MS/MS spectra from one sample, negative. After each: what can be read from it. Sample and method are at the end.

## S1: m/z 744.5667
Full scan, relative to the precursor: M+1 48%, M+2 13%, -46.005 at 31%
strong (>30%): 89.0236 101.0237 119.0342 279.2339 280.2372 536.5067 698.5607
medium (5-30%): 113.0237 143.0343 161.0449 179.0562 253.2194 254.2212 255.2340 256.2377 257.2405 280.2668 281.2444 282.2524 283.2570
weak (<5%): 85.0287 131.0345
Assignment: The ion is C41H78NO10-. RT 578 s. Collision energy 25.

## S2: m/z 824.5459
strong (>30%): 152.9956 [C3H6O5P-] 283.2651 [C18H35O2-] 303.2345 [C20H31O2-] 419.2586 [C21H40O6P-] 723.5024 [C44H70NO5P-•] 764.5599
medium (5-30%): 78.9583 85.8926 301.2168 301.9482 329.2515 343.6817 437.2724 [C24H40NO4P-•] 449.4173 [C33H53-]
Assignment: Ion C45H79NO10P-, likely [M-H]- of C45H80NO10P; structure open. Estimated probability 0.76. The spectrum may be mixed. RT 581 s. Collision energy 25.
Structure candidates for C45H80NO10P [M-H]-, most likely first: CCCCCC=CCC=CCC=CCC=CCCCC(=O)OC(COC(=O)CCCCCCCCCCCCCCCCC)COP(=O)(O)OCCNCC(=O)O, p=0.17; not listed, p=0.83

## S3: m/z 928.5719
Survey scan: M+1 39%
strong (>30%): 112.9850 [C2H2NaO4-]
medium (5-30%): 76.9941 134.8500 301.9023 303.0888 [C16H15O6-] 428.1914
Assignment: Ion formula probably C50H84NNaO11P-. This ion alone may not settle the call. Estimated probability 0.65. RT 585 s. Collision energy 25.

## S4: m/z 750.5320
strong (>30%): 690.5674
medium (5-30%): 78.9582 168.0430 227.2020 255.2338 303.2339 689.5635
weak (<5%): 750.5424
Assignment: Ion formula probably C39H77NO10P-. This ion alone may not settle the call. Much of the strong signal is not assigned to this ion. The spectrum may be mixed. RT 585 s. Collision energy 25.

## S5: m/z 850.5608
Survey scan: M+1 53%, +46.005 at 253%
strong (>30%): 255.2338 [C16H31O2-] 850.5590 [C47H81NO10P- (precursor)]
medium (5-30%): 78.9582 152.9959 [C3H6O5P-] 241.0124 [C6H10O8P-] 251.2365 253.2190 [C16H29O2-] 269.2501 [C17H33O2-] 283.2688 327.2335 [C22H31O2-] 419.2598 [C28H35O3-] 522.5141 624.1357 684.8384 714.5129 [C46H68NO5-] 749.5168 790.5497
Assignment: Ion formula probably C47H81NO10P-. Class: Glycerophospholipids. This scan alone may not settle the call. Estimated probability 0.85. RT 586 s. Collision energy 25.

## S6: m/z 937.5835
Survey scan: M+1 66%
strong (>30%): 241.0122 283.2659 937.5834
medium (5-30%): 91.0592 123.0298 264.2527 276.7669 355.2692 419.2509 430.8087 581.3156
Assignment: Ion C51H86O13P-, likely [M-H]- of C51H87O13P; structure open. RT 589 s. Collision energy 25.

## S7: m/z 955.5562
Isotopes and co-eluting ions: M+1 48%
strong (>30%): 887.5690 [C47H84O13P-]
medium (5-30%): 124.9341 181.0391 241.0129 283.2658 [C18H35O2-] 304.8817 305.2502 [C20H33O2-] 307.2669 313.8351 338.2213 581.3137 755.0471 941.3663
Assignment: Ion formula probably C48H85NaO15P-. This ion alone may not settle the call. Estimated probability 0.50. RT 590 s. Collision energy 25.

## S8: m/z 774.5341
strong (>30%): 152.9952 253.2168 269.2497 279.2340 281.2493 283.2389 327.2343 405.2424 687.5044 714.5430 774.5395
medium (5-30%): 78.9582 255.2336 265.2184 280.2376 282.2532 283.2732 297.2820 417.2437 423.2534 464.3169 673.4833
Assignment: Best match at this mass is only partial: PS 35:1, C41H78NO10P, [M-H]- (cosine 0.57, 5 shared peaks). RT 591 s. Collision energy 25.

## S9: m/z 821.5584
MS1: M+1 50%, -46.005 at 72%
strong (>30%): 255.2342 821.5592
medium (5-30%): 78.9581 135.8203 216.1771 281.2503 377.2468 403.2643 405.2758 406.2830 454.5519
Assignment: Ion formula probably C46H79NO9P-. What was isolated is the M+1 isotope of that ion. Estimated probability 0.73. RT 592 s. Collision energy 25.

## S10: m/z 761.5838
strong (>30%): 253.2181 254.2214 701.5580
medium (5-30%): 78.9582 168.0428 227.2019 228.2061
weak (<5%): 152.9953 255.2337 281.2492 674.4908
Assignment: Ion formula probably C41H82N2O8P-. The spectrum may be mixed. RT 592 s. Collision energy 25.

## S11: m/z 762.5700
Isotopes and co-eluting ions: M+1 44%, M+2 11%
strong (>30%): 253.2181 [C16H29O2-] 702.5471 [C39H77NO7P-]
medium (5-30%): 227.2017 [C14H27O2-] 466.3313 [C23H49NO6P-]
Assignment: Tentatively the lipid PC O-32:1 (C40H80NO7P, [M+HCOO]-). Estimated probability 0.67. RT 606 s. Collision energy 25.

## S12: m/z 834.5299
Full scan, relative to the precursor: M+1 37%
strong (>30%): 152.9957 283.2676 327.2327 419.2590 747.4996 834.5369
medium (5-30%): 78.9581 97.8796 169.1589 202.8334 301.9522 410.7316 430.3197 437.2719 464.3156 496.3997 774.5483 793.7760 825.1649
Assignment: The ion is C46H77NO10P-. RT 606 s. Collision energy 25.

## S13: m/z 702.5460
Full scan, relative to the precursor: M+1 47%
strong (>30%): 253.2181 [C16H29O2-]
medium (5-30%): 466.3325 [C23H49NO6P-] 702.5472 [C39H77NO7P- (precursor)]
weak (<5%): 227.2021 [C14H27O2-]
Assignment: Ion C39H77NO7P-, likely [M-H]- of C39H78NO7P; structure open. Class: Glycerophospholipids. Estimated probability 0.99. RT 607 s. Collision energy 25.

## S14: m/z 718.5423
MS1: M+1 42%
strong (>30%): 255.2337 [C16H31O2-]
medium (5-30%): 718.5423 [C39H77NO8P- (precursor)]
weak (<5%): 480.3118
Assignment: Likely the lipid PE 34:0 (C39H78NO8P, [M-H]-). Estimated probability 0.89. RT 623 s. Collision energy 25.

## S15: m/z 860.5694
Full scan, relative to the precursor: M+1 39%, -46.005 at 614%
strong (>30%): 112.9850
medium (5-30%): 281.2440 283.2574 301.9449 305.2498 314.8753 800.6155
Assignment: Ion formula probably C45H83NO12P-. This ion alone may not settle the call. Much of the strong signal is not assigned to this ion. RT 650 s. Collision energy 25.

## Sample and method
Organism: Homo sapiens
Instrument: ABI Sciex 6600 TripleTOF
Genotype: wild type
Material: Cultured cells
Strain: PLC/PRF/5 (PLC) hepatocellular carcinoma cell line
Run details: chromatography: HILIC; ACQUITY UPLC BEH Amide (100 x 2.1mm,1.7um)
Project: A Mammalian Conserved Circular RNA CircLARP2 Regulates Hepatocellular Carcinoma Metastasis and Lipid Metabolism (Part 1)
